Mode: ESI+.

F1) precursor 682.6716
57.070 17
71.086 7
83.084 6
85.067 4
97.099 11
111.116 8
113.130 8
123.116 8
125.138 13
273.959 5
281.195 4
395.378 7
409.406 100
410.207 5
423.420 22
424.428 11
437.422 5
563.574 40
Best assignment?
Tentative composition C43H88NO4+. RT = 10.3 min.
Peak formulas, by exact mass: 563.574 C38H75O2+; 423.420 C28H55O2+; 409.406 C27H53O2+; 123.116 C9H15+; 111.116 C8H15+; 71.086 C5H11+; 57.070 C4H9+

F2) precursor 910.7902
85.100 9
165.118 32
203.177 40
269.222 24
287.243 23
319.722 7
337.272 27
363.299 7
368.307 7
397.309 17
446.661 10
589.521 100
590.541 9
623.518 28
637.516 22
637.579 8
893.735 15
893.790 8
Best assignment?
Ion C58H104NO6+, likely [M+NH4]+ of C58H100O6; structure open. RT = 10.4 min

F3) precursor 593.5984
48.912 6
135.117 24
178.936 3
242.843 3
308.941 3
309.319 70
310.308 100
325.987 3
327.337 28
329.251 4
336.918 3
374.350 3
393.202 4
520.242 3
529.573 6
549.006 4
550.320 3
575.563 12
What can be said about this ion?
Tentative composition C38H77N2O2+. This scan alone may not settle the call. RT = 10.4 min

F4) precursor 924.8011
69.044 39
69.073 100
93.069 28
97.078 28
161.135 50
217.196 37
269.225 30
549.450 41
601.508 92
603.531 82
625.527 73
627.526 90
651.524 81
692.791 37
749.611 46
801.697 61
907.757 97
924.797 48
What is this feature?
Tentative composition C59H106NO6+. RT = 10.4 min

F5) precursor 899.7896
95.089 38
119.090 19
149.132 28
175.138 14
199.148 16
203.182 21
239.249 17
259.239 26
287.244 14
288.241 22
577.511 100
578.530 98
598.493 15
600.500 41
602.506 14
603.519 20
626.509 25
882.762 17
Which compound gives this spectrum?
Tentative composition C57H104NO6+. The selected precursor is its M+1 isotope peak. RT = 10.4 min

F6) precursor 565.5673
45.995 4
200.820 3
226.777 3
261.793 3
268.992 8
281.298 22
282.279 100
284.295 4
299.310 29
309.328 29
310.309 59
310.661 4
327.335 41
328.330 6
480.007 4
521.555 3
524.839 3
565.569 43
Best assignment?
Likely N-[2-(hexadecanoylamino)ethyl]octadecanamide, CCCCCCCCCCCCCCCCCC(=O)NCCNC(=O)CCCCCCCCCCCCCCC or a close isomer (C36H72N2O2, [M+H]+). Class: Fatty Acyls. This scan alone may not settle the call. RT = 10.4 min.
Ranked candidates for C36H72N2O2 [M+H]+: N-[2-(hexadecanoylamino)ethyl]octadecanamide, CCCCCCCCCCCCCCCCCC(=O)NCCNC(=O)CCCCCCCCCCCCCCC 0.74; other 0.26
Peak formulas, by exact mass: 565.569 C36H73N2O2+ (precursor); 310.309 C20H40NO+; 309.328 C20H41N2+; 282.279 C18H36NO+

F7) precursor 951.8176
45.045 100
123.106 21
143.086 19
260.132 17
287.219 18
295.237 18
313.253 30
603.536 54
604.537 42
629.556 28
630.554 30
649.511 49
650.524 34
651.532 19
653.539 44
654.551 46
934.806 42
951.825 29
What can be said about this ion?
Tentative composition C61H108NO6+. The selected precursor is its M+1 isotope peak. RT = 10.5 min

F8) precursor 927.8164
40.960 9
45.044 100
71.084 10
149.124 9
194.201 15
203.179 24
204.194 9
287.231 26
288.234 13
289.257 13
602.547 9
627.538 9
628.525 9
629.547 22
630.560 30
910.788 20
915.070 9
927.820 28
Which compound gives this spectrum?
Tentative composition C59H108NO6+. The selected precursor is its M+1 isotope peak. RT = 10.7 min

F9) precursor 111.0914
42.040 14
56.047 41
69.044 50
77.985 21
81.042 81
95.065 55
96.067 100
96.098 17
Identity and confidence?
Tentative composition C6H11N2+. Some main peaks are unassigned, so the spectrum may be mixed. RT = 10.7 min

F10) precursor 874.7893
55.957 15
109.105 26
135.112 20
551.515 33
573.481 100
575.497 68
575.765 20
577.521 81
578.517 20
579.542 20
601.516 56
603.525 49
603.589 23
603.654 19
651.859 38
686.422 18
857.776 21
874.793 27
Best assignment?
The ion is C55H104NO6+. RT = 10.7 min

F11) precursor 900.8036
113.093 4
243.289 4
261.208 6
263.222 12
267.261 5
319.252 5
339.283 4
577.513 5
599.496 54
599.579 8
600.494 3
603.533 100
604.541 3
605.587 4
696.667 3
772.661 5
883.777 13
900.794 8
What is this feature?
Ion C57H106NO6+, likely [M+NH4]+ of C57H102O6; structure open. Class: Glycerolipids. RT = 10.7 min.
Peak formulas, by exact mass: 900.794 C57H106NO6+ (precursor); 883.777 C57H103O6+ loss of NH3; 605.587 C40H77O3+; 603.533 C39H71O4+; 599.579 C41H75O2+; 263.222 C14H31O4+; 261.208 C14H29O4+

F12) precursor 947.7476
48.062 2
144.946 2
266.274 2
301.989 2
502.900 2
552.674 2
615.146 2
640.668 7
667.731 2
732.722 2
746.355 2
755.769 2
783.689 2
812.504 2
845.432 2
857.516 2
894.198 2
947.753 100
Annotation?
Tentative composition C59H104KO6+. Another ion of the same compound would help confirm this. RT = 10.8 min

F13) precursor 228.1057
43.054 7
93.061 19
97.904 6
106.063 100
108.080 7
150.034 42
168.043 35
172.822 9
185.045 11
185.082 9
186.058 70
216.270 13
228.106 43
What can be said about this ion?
Tentative composition C11H18NO2S+. The call may need more than this one scan. Some main peaks are unassigned, so the spectrum may be mixed. RT = 10.8 min

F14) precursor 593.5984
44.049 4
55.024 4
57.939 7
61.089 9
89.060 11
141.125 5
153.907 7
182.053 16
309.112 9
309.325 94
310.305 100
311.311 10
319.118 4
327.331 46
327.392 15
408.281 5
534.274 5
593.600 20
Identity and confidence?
Tentative composition C38H77N2O2+. The call may need more than this one scan. Some main peaks are unassigned, so the spectrum may be mixed. RT = 10.8 min

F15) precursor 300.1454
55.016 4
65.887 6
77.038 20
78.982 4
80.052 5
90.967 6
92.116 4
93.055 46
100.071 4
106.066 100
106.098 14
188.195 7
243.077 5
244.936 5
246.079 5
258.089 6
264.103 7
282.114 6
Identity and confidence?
By mass alone: 106.098 C3H12N3O+, 93.055 C3H9O3+, 77.038 C6H5+. RT = 10.9 min

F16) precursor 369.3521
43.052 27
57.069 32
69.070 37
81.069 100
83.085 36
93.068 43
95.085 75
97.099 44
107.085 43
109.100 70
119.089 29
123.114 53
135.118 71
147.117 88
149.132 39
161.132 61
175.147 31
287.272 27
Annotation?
The ion is C27H45+. Class: Steroids and steroid derivatives. RT = 11.0 min.
Ranked candidates: Cholestan-3-One, CC(C)CCCC(C)C1CCC2C3CCC4CC(=O)CCC4(C)C3CCC12C as [M+H-H2O]+ 0.18; 5-beta-cholestan-3-beta,6-beta-diol, CC(C)CCCC(C)C1CCC2C3CC(O)C4CC(O)CCC4(C)C3CCC12C as [M+H-2H2O]+ 0.07; 5beta-cholestane-3alpha,7alpha-diol, CC(C)CCCC(C)C1CCC2C3C(O)CC4CC(O)CCC4(C)C3CCC12C as [M+H-2H2O]+ 0.06; 5alpha-Hydroxycholesterol, CC(C)CCCC(C)C1CCC2C3CCC4(O)CC(O)CCC4(C)C3CCC12C as [M+H-2H2O]+ 0.06; CC(C)CCCC(C)C1CCC2C3CCC4CC(O)CC(O)C4(C)C3CCC12C as [M+H-2H2O]+ 0.05; other 0.58
Peak formulas, by exact mass: 287.272 C21H35+ loss of C6H10; 175.147 C13H19+; 161.132 C12H17+; 149.132 C11H17+; 147.117 C11H15+; 135.118 C10H15+; 109.100 C8H13+; 107.085 C8H11+; 95.085 C7H11+; 83.085 C6H11+; 69.070 C5H9+; 57.069 C4H9+

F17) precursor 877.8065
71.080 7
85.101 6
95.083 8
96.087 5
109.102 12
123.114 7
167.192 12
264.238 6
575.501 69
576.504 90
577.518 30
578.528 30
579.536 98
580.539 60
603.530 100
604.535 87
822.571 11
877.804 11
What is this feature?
The ion is C55H106NO6+. Class: Glycerolipids. The selected precursor is its M+1 isotope peak. RT = 11.0 min

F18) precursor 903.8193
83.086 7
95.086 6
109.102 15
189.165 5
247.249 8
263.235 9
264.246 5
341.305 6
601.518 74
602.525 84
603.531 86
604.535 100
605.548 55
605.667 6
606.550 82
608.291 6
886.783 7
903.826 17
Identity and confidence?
The ion is C57H108NO6+. The selected precursor is its M+1 isotope peak. RT = 11.0 min

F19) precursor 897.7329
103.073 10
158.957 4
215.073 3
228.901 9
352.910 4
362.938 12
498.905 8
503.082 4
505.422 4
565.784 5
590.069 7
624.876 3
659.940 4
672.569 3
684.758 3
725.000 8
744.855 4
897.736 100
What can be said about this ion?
Tentative composition C55H102KO6+. Another ion of the same compound would help confirm this. RT = 11.0 min

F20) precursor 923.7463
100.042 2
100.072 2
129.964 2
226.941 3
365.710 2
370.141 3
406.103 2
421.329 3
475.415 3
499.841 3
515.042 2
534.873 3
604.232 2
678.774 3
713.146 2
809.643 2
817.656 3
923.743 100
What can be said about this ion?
The ion is C57H104KO6+. Another ion of the same compound would help confirm this. RT = 11.0 min

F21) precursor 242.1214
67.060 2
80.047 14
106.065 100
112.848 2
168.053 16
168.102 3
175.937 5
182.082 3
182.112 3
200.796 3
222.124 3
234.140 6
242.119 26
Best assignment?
By mass alone: 106.065 C7H8N+. Tentative formulas, best first: C12H20NO2S+ (score 0.24, explains 40%). RT = 11.3 min

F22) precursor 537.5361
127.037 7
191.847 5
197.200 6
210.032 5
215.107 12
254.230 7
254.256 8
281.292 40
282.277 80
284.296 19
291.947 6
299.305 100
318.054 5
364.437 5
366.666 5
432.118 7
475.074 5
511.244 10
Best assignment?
Tentative composition C34H69N2O2+. The call may need more than this one scan. RT = 11.3 min

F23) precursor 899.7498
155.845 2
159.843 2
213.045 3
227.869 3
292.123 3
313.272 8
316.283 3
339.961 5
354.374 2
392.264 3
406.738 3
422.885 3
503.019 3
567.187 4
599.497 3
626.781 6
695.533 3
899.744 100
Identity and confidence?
Tentative composition C55H104KO6+. Another ion of the same compound would help confirm this. RT = 11.3 min

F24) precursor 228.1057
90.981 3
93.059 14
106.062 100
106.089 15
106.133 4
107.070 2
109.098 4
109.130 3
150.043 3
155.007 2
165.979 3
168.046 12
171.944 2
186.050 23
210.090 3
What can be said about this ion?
Tentative composition C11H18NO2S+. The call may need more than this one scan. Some main peaks are unassigned, so the spectrum may be mixed. RT = 11.3 min

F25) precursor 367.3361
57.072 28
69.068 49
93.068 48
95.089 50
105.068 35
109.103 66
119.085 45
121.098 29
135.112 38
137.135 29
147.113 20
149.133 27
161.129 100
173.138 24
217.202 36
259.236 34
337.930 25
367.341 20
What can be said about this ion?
Tentative composition C27H43+. Some main peaks are unassigned, so the spectrum may be mixed. RT = 11.5 min

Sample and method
Organism: Canis lupus familiaris
Method: LC-QTOF CSH column, positive mode, MS/MS
Material: duodenum contents (pooled)
Study: Metabolomics Workbench ST000328 - GNPS - Primary metabolites at different points along dog gastrointestinal tract (CSH chromatography)
